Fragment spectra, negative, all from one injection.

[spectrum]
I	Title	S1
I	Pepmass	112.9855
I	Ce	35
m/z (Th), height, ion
68.9955, 10000, CF3-
84.9904, 413, CF3O-
Interpretation: [M-H]- of C2HF3O2, probably Trifluoroacetic acid, O=C(O)C(F)(F)F. Likely class: Carboxylic acids and derivatives. Estimated probability 0.81. RT = 8.3 min.
Candidates for C2HF3O2 [M-H]-, with the chance of each: 81% Trifluoroacetic acid, O=C(O)C(F)(F)F | 19% something else

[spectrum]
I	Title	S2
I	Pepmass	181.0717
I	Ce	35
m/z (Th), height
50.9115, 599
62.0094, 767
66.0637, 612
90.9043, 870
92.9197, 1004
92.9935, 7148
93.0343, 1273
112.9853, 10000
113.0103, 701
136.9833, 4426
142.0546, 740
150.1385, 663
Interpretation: Ion formula probably C6H13O6-. Some main peaks are unassigned, so the spectrum may be mixed. RT = 8.3 min

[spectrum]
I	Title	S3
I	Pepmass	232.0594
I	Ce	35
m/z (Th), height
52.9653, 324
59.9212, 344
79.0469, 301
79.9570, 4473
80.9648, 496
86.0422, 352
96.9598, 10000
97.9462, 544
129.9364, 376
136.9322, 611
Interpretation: Likely inorganic or metal-containing ion. Estimated probability 0.80. RT = 8.3 min

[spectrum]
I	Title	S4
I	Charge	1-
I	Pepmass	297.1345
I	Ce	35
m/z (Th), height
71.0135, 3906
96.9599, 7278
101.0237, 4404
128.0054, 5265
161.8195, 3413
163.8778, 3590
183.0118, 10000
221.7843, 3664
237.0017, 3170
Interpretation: The ion is C15H21O6-. A better scan would help confirm this. Some main peaks are unassigned, so the spectrum may be mixed. RT = 8.3 min

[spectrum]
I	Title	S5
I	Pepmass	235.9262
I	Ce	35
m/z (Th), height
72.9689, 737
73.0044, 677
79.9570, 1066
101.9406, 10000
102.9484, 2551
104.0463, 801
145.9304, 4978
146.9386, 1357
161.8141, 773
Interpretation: Likely inorganic or metal-containing ion. Estimated probability 0.80. RT = 8.3 min

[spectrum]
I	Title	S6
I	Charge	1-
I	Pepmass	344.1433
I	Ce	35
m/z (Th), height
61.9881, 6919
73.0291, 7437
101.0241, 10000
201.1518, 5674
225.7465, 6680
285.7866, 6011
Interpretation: The ion is C16H23O8-. What was isolated is the M+1 isotope of that ion. RT = 8.3 min

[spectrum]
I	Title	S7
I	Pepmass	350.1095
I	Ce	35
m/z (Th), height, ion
82.1162, 614, 
87.0085, 10000, C3H3O3-
98.0610, 1412, C5H8NO-
250.0915, 696, 
341.3678, 577, 
Interpretation: Likely formula C13H21NO10 ([M-H]-, ion C13H20NO10-). Estimated probability 0.72. RT = 8.3 min.
Candidates for C13H21NO10 [M-H]-, with the chance of each: 38% N-Acetyl-9-O-acetylneuraminic acid, CC(=O)NC1C(O)CC(O)(C(=O)O)OC1C(O)C(O)COC(C)=O | 8% CC(=O)NC1C(OC(C)=O)CC(O)(C(=O)O)OC1C(O)C(O)CO | 8% 7-O-Acetyl-N-acetylneuraminic acid, CC(=O)NC1C(O)CC(O)(C(=O)O)OC1C(OC(C)=O)C(O)CO | 46% something else

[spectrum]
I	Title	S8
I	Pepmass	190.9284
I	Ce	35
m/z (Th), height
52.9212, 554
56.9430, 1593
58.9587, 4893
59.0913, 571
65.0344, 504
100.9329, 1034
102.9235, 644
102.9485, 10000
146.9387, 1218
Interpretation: Likely inorganic or metal-containing ion. Estimated probability 0.80. RT = 8.3 min

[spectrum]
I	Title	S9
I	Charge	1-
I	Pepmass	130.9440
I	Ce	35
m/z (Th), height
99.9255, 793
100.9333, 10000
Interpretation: Likely inorganic or metal-containing ion. Estimated probability 0.80. RT = 8.3 min

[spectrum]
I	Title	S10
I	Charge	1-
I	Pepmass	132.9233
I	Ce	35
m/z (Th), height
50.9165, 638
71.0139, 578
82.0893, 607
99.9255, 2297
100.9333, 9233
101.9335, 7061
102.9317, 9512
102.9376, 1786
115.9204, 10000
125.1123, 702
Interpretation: Likely inorganic or metal-containing ion. Estimated probability 0.80. RT = 8.3 min

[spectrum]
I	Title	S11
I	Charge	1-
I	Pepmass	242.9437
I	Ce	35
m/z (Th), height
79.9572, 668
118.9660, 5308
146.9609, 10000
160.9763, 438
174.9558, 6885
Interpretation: Likely inorganic or metal-containing ion. A better scan would help confirm this. Estimated probability 0.78. RT = 8.3 min

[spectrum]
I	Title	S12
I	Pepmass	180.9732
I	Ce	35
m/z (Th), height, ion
63.0393, 518, 
78.0094, 737, 
92.9197, 1273, 
92.9934, 5537, 
93.0345, 1433, 
112.9853, 10000, C2F3O2-
136.9832, 4280, C2HF3NaO2-
180.9729, 640, C3HF3NaO4- precursor
Interpretation: [M-H+HCOONa]- of C2HF3O2; best candidate, uncertain: Trifluoroacetic acid, O=C(O)C(F)(F)F. This ion alone may not settle the call. Estimated probability 0.66. The spectrum may be mixed. RT = 8.4 min

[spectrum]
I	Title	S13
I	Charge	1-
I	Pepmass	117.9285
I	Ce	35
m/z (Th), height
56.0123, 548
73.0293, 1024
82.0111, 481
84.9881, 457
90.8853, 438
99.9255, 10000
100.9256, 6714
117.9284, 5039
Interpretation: Likely inorganic or metal-containing ion. Estimated probability 0.80. RT = 8.4 min

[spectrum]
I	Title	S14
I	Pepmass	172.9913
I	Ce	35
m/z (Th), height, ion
79.9572, 1262, 
93.0343, 10000, C6H5O-
129.0919, 612, 
172.9913, 1373, C6H5O4S- precursor
Interpretation: Tentatively Phenylsulfate, O=S(=O)(O)Oc1ccccc1 or a related isomer (C6H6O4S, [M-H]-). Estimated probability 0.59. RT = 8.4 min.
Candidates for C6H6O4S [M-H]-, with the chance of each: 39% Phenylsulfate, O=S(=O)(O)Oc1ccccc1 | 5% O-phenolsulfonic acid, O=S(=O)(O)c1ccccc1O | 56% something else

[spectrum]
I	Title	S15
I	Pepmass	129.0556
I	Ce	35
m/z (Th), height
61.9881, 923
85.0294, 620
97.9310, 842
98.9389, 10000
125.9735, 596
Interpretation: Ion formula probably C6H9O3-. A better scan would help confirm this. Some main peaks are unassigned, so the spectrum may be mixed. RT = 8.4 min

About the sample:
Organism or sample type: Homo sapiens
Mass spectrometer: Thermo Fusion Tribrid Orbitrap
Material: colon biopsy
Treatment: after FMT-AID
Clinical group: ulcerative colitis
This injection: chromatography: Reversed phase; ACQUITY UPLC CSH C18 (100 x 1 mm, 1.7 um); sample source: Biopsy; factor: Post-FMT
Project: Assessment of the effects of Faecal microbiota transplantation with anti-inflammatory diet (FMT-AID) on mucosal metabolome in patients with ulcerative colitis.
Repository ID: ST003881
